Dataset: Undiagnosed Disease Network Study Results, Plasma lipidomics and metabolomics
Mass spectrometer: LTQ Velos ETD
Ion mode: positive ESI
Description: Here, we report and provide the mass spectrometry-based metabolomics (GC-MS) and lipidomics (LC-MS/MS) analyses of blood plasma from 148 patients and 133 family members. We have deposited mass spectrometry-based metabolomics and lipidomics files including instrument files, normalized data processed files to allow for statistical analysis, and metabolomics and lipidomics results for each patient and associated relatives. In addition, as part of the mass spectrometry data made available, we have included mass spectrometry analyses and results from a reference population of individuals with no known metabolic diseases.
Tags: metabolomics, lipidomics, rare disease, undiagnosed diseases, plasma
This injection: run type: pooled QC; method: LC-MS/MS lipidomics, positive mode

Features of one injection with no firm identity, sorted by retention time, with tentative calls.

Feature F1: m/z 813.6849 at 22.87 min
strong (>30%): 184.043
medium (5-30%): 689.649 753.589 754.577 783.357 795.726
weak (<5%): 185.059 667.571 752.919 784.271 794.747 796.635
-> Probably SM 42:2;O2, C47H93N2O6P, as [M+H]+. A better scan would help confirm this. (p = 0.83)

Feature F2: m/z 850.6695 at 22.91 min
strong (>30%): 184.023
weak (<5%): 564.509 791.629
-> Best ion formula, uncertain: C50H93NO7P+. A better scan would help confirm this.

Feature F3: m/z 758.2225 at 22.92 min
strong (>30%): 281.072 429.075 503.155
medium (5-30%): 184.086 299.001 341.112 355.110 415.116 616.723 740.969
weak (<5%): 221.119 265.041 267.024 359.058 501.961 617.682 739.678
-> Reads as siloxane background ion. A better scan would help confirm this. (p = 0.93)

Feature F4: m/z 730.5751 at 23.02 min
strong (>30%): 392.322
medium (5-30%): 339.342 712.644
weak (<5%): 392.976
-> Composition C41H81NO7P+; not identified further. Class: Glycerophospholipids. A better scan would help confirm this. (p = 0.97)

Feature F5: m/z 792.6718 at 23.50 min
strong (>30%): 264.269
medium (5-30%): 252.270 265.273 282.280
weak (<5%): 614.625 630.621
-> Probably HexCer 42:2;O2, C48H91NO8, as [M+H-H2O]+. (p = 0.82).
Fragment ions: m/z 252.270 C17H34N+; m/z 264.269 C18H34N+; m/z 282.280 C18H36NO+; m/z 614.625 C42H80NO+

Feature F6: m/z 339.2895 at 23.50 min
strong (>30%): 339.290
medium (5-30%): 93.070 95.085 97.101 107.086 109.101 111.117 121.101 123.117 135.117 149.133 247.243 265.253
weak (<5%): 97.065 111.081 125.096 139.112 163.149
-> Likely formula C21H40O4 ([M+H-H2O]+, ion C21H39O3+). (p = 0.84).
Fragment ions: m/z 93.070 C7H9+; m/z 95.085 C7H11+; m/z 97.065 C6H9O+; m/z 97.101 C7H13+; m/z 107.086 C8H11+; m/z 109.101 C8H13+; m/z 111.081 C7H11O+; m/z 111.117 C8H15+; m/z 121.101 C9H13+; m/z 123.117 C9H15+; m/z 125.096 C8H13O+; m/z 135.117 C10H15+; m/z 139.112 C9H15O+; m/z 149.133 C11H17+; m/z 163.149 C12H19+; m/z 247.243 C18H31+ (C3H8O3 lost); m/z 265.253 C18H33O+ (C3H6O2 lost); m/z 339.290 C21H39O3+ precursor

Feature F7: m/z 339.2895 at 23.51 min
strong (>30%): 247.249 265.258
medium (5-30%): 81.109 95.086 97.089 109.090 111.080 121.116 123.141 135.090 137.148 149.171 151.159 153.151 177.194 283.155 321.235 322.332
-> Likely formula C21H38O3 ([M+H]+, ion C21H39O3+).

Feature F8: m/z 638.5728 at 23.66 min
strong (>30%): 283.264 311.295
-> Best ion formula, uncertain: C39H76NO5+.
Fragment ions: m/z 283.264 C18H35O2+; m/z 311.295 C20H39O2+

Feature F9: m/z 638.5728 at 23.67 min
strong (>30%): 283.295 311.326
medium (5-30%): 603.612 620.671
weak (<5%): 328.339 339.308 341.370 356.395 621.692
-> Best ion formula, uncertain: C39H76NO5+. A better scan would help confirm this. Some main peaks are unassigned, so the spectrum may be mixed.

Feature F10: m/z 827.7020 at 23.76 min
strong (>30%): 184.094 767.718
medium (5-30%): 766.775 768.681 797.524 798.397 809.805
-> Best ion formula, uncertain: C48H96N2O6P+.

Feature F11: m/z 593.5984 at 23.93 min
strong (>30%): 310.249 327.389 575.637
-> Best ion formula, uncertain: C38H77N2O2+. A better scan would help confirm this.

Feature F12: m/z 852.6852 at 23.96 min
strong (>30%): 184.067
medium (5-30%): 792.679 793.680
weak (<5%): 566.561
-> Best ion formula, uncertain: C50H95NO7P+.

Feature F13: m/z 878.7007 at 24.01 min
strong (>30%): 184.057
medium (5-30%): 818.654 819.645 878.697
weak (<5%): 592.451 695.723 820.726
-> Best ion formula, uncertain: C52H97NO7P+. A better scan would help confirm this.

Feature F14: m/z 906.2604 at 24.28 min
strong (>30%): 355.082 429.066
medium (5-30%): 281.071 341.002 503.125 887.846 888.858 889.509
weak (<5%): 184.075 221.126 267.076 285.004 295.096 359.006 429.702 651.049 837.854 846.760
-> Reads as siloxane background ion. A better scan would help confirm this. (p = 0.93)

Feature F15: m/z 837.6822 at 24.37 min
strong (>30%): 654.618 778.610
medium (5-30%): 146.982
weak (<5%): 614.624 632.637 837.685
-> Probably SM 42:1;O2, C47H95N2O6P, as [M+Na]+. (p = 0.83).
Fragment ions: m/z 146.982 C2H5NaO4P+; m/z 778.610 C44H86NNaO6P+ (C3H9N lost); m/z 837.685 C47H95N2NaO6P+ precursor

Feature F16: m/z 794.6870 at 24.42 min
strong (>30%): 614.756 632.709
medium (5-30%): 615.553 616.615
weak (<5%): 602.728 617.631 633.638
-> Composition C48H92NO7+; not identified further. A better scan would help confirm this. Some main peaks are unassigned, so the spectrum may be mixed.

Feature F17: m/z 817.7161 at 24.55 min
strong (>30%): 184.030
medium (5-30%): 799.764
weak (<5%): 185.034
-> Composition C47H98N2O6P+; not identified further. A better scan would help confirm this.

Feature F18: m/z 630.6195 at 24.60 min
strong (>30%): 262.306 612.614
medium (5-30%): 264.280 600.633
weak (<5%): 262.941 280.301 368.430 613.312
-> Best ion formula, uncertain: C42H80NO2+. A better scan would help confirm this.

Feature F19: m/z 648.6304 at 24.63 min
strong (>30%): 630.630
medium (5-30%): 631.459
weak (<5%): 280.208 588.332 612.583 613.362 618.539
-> Composition C42H82NO3+; not identified further. A better scan would help confirm this. Some main peaks are unassigned, so the spectrum may be mixed.

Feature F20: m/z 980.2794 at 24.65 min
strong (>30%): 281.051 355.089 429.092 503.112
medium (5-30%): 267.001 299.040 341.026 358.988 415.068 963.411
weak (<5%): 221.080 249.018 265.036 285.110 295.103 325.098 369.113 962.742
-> Reads as siloxane background ion. A better scan would help confirm this. (p = 0.93)

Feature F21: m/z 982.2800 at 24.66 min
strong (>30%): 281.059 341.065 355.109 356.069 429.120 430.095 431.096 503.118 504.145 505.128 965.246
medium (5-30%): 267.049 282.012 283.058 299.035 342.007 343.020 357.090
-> Best ion formula, uncertain: C43H52NO25+. A better scan would help confirm this. (p = 0.75).
Fragment ions: m/z 267.049 C12H11O7+; m/z 341.065 C18H13O7+; m/z 342.007 C9H10O14+•; m/z 429.120 C22H21O9+; m/z 503.118 C24H23O12+; m/z 504.145 C31H22NO6+

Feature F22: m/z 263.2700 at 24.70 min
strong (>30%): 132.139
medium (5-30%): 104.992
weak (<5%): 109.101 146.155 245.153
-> Best ion formula, uncertain: C14H35N2O2+. (p = 0.74).
Fragment ions: m/z 132.139 C7H18NO+

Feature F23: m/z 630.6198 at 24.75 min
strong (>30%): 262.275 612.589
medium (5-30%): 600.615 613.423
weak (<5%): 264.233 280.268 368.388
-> Best ion formula, uncertain: C42H80NO2+. A better scan would help confirm this.

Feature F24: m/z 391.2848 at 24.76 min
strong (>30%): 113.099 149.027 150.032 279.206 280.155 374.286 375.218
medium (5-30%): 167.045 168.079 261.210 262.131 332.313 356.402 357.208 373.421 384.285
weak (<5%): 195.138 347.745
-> Best ion formula, uncertain: C24H39O4+. Some main peaks are unassigned, so the spectrum may be mixed.

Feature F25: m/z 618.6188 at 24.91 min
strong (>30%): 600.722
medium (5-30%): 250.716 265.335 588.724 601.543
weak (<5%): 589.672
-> Composition C41H80NO2+; not identified further. A better scan would help confirm this. Some main peaks are unassigned, so the spectrum may be mixed.
